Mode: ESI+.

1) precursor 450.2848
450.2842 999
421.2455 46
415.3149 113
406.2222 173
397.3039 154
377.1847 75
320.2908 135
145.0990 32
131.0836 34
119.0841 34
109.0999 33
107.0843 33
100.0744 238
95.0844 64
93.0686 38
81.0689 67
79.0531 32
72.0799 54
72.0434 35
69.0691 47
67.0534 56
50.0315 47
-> Low-mass fragments fit 72.0799 C4H10N+, 72.0434 C3H6NO+, 69.0691 C5H9+. Formula: undetermined. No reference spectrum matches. Retention 6.6 min.

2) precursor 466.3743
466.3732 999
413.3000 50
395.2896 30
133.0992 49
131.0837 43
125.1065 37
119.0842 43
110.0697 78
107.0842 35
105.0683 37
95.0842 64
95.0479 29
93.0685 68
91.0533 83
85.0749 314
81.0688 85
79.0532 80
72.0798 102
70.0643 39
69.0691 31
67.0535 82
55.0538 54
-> Low-mass fragments fit 72.0798 C4H10N+, 70.0643 C4H8N+, 69.0691 C5H9+, 67.0535 C5H7+, 55.0538 C4H7+. Formula: undetermined. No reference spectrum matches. Retention 6.7 min.

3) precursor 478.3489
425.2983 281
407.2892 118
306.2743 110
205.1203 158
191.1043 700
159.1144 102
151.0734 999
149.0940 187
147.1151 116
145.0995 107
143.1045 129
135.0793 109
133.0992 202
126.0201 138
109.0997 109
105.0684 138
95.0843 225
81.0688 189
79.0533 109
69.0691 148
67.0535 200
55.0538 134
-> Low-mass fragments fit 69.0691 C5H9+, 55.0538 C4H7+. Formula: undetermined. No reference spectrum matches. Retention 6.6 min.

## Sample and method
Organism: Mus musculus
MS platform: Q Exactive
Sample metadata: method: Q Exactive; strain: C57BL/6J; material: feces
Title: Hyperglycemic Gut Antibiotic Resilience
Repository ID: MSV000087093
